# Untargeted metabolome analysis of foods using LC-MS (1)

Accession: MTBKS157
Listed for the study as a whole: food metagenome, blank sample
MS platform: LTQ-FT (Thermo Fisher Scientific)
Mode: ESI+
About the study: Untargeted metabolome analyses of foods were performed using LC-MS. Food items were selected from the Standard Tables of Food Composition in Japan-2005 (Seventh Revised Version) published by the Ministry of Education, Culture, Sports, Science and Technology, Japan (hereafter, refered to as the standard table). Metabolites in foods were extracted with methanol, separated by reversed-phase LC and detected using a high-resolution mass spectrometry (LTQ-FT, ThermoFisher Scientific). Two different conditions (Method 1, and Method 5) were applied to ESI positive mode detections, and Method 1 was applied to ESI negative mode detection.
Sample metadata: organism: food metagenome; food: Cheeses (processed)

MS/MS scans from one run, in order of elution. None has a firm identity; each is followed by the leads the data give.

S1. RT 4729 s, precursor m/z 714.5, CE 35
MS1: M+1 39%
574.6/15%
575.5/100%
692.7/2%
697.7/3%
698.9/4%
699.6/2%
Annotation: Tentatively the lipid PE 32:0 (C37H74NO8P, [M+Na]+). This ion alone may not settle the call. Confidence 0.60.

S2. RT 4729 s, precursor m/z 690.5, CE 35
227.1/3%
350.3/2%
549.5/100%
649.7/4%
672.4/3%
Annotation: Likely inorganic or metal-containing ion. Confidence 0.65. The spectrum may be mixed.

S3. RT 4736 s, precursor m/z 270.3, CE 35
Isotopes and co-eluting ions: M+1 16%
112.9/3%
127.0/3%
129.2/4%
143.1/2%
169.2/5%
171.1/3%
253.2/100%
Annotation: Ion formula probably C18H40N+.
